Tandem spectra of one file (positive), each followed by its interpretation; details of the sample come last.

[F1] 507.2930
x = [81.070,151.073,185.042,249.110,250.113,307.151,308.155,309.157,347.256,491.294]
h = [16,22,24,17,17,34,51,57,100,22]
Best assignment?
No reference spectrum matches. No confident formula. Low-mass fragments fit 81.070 C6H9+. Retention 10.3 min.

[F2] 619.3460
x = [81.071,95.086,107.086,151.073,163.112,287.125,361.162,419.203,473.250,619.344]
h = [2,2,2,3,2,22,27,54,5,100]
ann = ["","","C8H11+","C7H12NaO2+","","C15H20NaO4+","C18H26NaO6+","C21H32NaO7+","","C32H52NaO10+ precursor"]
What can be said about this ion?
C32H52NaO10+; most likely C32H52O10 as [M+Na]+. No structure assigned. Confidence 0.88. Retention 10.3 min.

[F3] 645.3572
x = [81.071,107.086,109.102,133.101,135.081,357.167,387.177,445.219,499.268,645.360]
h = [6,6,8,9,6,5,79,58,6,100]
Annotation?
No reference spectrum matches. No confident formula. Low-mass fragments fit 135.081 C9H11O+, 133.101 C10H13+, 109.102 C8H13+, 107.086 C8H11+. Retention 10.3 min.

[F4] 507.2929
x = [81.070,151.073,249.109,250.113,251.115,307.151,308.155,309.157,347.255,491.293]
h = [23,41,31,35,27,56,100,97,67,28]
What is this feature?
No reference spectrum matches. No confident formula. Low-mass fragments fit 81.070 C6H9+. Retention 10.3 min.

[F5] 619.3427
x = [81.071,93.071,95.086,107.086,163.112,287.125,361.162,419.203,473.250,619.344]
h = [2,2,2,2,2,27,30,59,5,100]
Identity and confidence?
Best ion formula, uncertain: C32H52NaO10+. This scan alone may not settle the call. Retention 10.3 min.

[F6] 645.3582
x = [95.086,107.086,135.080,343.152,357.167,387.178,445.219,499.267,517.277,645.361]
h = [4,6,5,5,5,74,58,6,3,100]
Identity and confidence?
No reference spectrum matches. No confident formula. Low-mass fragments fit 135.080 C9H11O+, 107.086 C8H11+. Retention 10.4 min.

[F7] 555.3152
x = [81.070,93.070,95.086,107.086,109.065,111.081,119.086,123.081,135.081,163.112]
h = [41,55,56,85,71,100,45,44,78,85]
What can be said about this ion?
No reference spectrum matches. Candidate ion formulas, none certain: C29H47O10+ 0.45. Low-mass fragments fit 163.112 C11H15O+, 135.081 C9H11O+, 123.081 C8H11O+, 119.086 C9H11+, 111.081 C7H11O+, 109.065 C7H9O+, 107.086 C8H11+, 95.086 C7H11+, 93.070 C7H9+, 81.070 C6H9+. Retention 10.4 min.

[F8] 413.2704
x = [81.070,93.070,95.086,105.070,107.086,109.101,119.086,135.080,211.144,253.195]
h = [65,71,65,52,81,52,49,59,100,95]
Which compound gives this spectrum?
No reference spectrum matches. No confident formula. Low-mass fragments fit 135.080 C9H11O+, 119.086 C9H11+, 109.101 C8H13+, 107.086 C8H11+, 105.070 C8H9+, 95.086 C7H11+, 93.070 C7H9+, 81.070 C6H9+. Retention 10.4 min.

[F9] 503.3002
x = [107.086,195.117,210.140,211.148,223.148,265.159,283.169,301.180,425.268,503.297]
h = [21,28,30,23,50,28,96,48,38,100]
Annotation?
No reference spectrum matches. Candidate ion formulas, none certain: C29H43O7+ 0.86. If right, neutral C29H42O7, [M+H]+. If C29H43O7+: fragments: 425.268 C27H37O4+, 301.180 C19H25O3+, 283.169 C19H23O2+, 265.159 C19H21O+, 223.148 C17H19+, 211.148 C16H19+, 195.117 C15H15+, 107.086 C8H11+. Retention 10.4 min.

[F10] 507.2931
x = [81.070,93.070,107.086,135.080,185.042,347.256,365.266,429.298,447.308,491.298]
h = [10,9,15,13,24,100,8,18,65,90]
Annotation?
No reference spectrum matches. Candidate ion formulas, none certain: C26H44NaO8+ 0.09. Low-mass fragments fit 135.080 C9H11O+, 107.086 C8H11+, 93.070 C7H9+, 81.070 C6H9+. Retention 10.4 min.

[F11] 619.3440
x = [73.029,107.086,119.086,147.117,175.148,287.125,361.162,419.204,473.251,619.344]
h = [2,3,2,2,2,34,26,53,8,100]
ann = ["C3H5O2+","C8H11+","C9H11+","C11H15+","C13H19+","C15H20NaO4+","C18H26NaO6+","C21H32NaO7+","C25H38NaO7+","C32H52NaO10+ precursor"]
Best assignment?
C32H52NaO10+; most likely C32H52O10 as [M+Na]+. No structure assigned. Confidence 0.87. Retention 10.4 min.

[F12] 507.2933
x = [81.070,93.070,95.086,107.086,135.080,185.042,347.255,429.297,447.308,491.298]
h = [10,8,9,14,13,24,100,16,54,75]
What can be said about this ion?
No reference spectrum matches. Candidate ion formulas, none certain: C26H44NaO8+ 0.13. Low-mass fragments fit 135.080 C9H11O+, 107.086 C8H11+, 95.086 C7H11+, 93.070 C7H9+, 81.070 C6H9+. Retention 10.4 min.

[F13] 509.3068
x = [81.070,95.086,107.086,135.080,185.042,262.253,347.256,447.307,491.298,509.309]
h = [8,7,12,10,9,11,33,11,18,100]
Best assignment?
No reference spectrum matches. Candidate ion formulas, none certain: C23H45N2O10+ 0.79. If right, neutral C23H44N2O10, [M+H]+. If C23H45N2O10+: fragment formulas: 491.298 C23H43N2O9+, 447.307 C22H43N2O7+, 347.256 C17H35N2O5+, 262.253 C18H32N+, 135.080 C9H11O+, 107.086 C8H11+, 95.086 C7H11+, 81.070 C6H9+. Neutral losses: H2O to 491.298, C6H10O5 to 347.256. Retention 10.5 min.

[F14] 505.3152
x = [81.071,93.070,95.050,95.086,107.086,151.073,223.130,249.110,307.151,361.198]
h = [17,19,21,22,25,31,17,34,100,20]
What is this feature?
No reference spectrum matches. No confident formula. Low-mass fragments fit 107.086 C8H11+, 95.086 C7H11+, 95.050 C6H7O+, 93.070 C7H9+. Retention 10.5 min.

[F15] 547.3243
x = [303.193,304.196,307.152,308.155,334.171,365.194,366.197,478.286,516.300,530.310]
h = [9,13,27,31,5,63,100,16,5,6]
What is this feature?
Best ion formula, uncertain: C29H48NaO8+. Another ion of the same compound would help confirm this. Some main peaks are unassigned, so the spectrum may be mixed. Retention 10.6 min.

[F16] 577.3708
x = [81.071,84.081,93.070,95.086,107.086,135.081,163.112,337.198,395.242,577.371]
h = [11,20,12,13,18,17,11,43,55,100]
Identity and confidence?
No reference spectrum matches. No confident formula. Low-mass fragments fit 163.112 C11H15O+, 135.081 C9H11O+, 107.086 C8H11+, 95.086 C7H11+, 93.070 C7H9+. Retention 10.6 min.

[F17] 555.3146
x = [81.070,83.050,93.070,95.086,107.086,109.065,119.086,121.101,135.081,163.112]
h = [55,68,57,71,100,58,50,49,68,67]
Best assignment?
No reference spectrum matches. Candidate ion formulas, none certain: C29H47O10+ 0.20. Low-mass fragments fit 163.112 C11H15O+, 135.081 C9H11O+, 121.101 C9H13+, 119.086 C9H11+, 109.065 C7H9O+, 107.086 C8H11+, 95.086 C7H11+, 93.070 C7H9+, 81.070 C6H9+. Retention 10.6 min.

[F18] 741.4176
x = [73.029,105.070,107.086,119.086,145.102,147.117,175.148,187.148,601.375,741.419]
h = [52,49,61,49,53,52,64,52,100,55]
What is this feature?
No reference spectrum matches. Candidate ion formulas, none certain: C40H62NaO11+ 0.10. Low-mass fragments fit 147.117 C11H15+, 145.102 C11H13+, 119.086 C9H11+, 107.086 C8H11+, 105.070 C8H9+. Retention 10.6 min.

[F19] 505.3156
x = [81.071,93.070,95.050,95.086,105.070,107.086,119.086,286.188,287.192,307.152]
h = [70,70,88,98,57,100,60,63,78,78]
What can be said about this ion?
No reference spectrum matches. Candidate ion formulas, none certain: C29H45O7+ 0.69. If right, neutral C29H44O7, [M+H]+. If C29H45O7+: peaks explained: 119.086 C9H11+, 107.086 C8H11+, 105.070 C8H9+, 95.086 C7H11+, 95.050 C6H7O+, 93.070 C7H9+, 81.071 C6H9+. Retention 10.6 min.

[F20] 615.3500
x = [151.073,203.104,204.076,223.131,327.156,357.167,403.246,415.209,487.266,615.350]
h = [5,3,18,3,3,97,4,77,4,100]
ann = ["C7H12NaO2+","","C10H13NaO3+•","","","C19H26NaO5+","C22H36NaO5+","C22H32NaO6+","","C33H52NaO9+ precursor"]
Which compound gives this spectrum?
C33H52NaO9+; most likely C33H52O9 as [M+Na]+. No structure assigned. Confidence 0.78. Retention 10.7 min.

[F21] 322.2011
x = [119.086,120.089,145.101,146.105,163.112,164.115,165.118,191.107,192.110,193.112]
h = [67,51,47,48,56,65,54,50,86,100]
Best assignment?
Composition C18H28NO4+; not identified further. Some main peaks are unassigned, so the spectrum may be mixed. Retention 10.7 min.

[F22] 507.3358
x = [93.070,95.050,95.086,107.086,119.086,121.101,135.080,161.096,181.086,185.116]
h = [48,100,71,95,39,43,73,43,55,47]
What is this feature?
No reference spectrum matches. Candidate ion formulas, none certain: C27H47N4O3S+ 0.17. Low-mass fragments fit 161.096 C11H13O+, 135.080 C9H11O+, 121.101 C9H13+, 119.086 C9H11+, 107.086 C8H11+, 95.086 C7H11+, 95.050 C6H7O+, 93.070 C7H9+. Retention 10.7 min.

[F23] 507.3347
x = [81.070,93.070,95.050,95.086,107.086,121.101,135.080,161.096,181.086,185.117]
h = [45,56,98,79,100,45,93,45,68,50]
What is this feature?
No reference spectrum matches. Candidate ion formulas, none certain: C26H51O7S+ 0.29. Low-mass fragments fit 161.096 C11H13O+, 135.080 C9H11O+, 121.101 C9H13+, 107.086 C8H11+, 95.086 C7H11+, 95.050 C6H7O+, 93.070 C7H9+, 81.070 C6H9+. Retention 10.7 min.

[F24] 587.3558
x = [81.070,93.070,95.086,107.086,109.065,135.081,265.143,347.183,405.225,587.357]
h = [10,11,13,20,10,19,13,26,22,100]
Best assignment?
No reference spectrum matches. Candidate ion formulas, none certain: C27H56O11P+ 0.24; C32H52NaO8+ 0.09. Low-mass fragments fit 135.081 C9H11O+, 109.065 C7H9O+, 107.086 C8H11+, 95.086 C7H11+, 93.070 C7H9+, 81.070 C6H9+. Retention 10.8 min.

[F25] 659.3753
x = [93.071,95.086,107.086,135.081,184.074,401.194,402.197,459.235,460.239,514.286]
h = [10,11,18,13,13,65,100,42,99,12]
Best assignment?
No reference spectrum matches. No confident formula. Low-mass fragments fit 135.081 C9H11O+, 107.086 C8H11+, 95.086 C7H11+. Retention 10.8 min.

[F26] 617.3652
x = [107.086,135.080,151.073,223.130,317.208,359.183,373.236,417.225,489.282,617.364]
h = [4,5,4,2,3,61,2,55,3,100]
ann = ["C8H11+","C9H11O+","C7H12NaO2+","","C18H30NaO3+","C19H28NaO5+","","C22H34NaO6+","C26H42NaO7+","C33H54NaO9+ precursor"]
What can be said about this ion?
Best ion formula, uncertain: C33H54NaO9+. Confidence 0.59. Retention 10.8 min.

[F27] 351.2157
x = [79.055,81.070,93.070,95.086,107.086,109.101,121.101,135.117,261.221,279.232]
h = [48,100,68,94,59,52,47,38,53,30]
ann = ["C6H7+","C6H9+","C7H9+","C7H11+","C8H11+","C8H13+","C9H13+","C10H15+","",""]
Which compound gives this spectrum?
Best ion formula, uncertain: C18H32NaO5+. Confidence 0.58. Retention 10.8 min.

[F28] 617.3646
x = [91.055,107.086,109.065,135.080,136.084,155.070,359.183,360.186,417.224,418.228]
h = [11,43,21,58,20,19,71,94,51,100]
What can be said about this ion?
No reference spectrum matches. Candidate ion formulas, none certain: C30H53N2O11+ 0.38. Low-mass fragments fit 155.070 C8H11O3+, 135.080 C9H11O+, 109.065 C7H9O+, 107.086 C8H11+, 91.055 C7H7+. Retention 10.8 min.

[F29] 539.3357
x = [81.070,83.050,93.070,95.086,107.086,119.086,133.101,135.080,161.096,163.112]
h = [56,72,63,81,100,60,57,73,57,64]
ann = ["C6H9+","C5H7O+","C7H9+","C7H11+","C8H11+","C9H11+","C10H13+","C9H11O+","C11H13O+","C11H15O+"]
What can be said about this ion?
Best ion formula, uncertain: C33H47O6+. Confidence 0.79. Retention 10.9 min.

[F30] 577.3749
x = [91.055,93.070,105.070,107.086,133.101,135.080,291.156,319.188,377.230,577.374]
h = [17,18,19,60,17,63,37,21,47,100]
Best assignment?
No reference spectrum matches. No confident formula. Low-mass fragments fit 135.080 C9H11O+, 133.101 C10H13+, 107.086 C8H11+, 105.070 C8H9+, 93.070 C7H9+, 91.055 C7H7+. Possible markers: 91.055 (benzyl or tropylium). Retention 10.9 min.

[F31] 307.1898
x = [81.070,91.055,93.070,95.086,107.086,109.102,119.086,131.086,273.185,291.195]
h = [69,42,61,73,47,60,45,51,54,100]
ann = ["C6H9+","C7H7+","C7H9+","C7H11+","C8H11+","C8H13+","C9H11+","C10H11+","",""]
Annotation?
Composition C18H27O4+; not identified further. Confidence 0.96. Retention 10.9 min.

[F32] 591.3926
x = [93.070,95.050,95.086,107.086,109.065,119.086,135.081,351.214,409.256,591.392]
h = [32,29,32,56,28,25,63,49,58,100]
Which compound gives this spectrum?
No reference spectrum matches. No confident formula. Low-mass fragments fit 135.081 C9H11O+, 119.086 C9H11+, 109.065 C7H9O+, 107.086 C8H11+, 95.086 C7H11+, 95.050 C6H7O+, 93.070 C7H9+. Retention 10.9 min.

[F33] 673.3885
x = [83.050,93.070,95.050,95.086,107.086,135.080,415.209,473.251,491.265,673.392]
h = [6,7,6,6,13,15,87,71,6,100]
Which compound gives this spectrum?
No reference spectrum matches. No confident formula. Low-mass fragments fit 135.080 C9H11O+, 107.086 C8H11+, 95.086 C7H11+, 95.050 C6H7O+, 93.070 C7H9+, 83.050 C5H7O+. Retention 10.9 min.

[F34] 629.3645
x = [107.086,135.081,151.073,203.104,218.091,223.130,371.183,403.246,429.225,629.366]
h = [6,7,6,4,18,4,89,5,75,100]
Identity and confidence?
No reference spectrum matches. No confident formula. Low-mass fragments fit 135.081 C9H11O+, 107.086 C8H11+. Retention 11.0 min.

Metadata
Species: Streptomyces scabies
Acquired on: Q Exactive
Extract: methanol
Genotype: wild type
Medium: OBA
Title: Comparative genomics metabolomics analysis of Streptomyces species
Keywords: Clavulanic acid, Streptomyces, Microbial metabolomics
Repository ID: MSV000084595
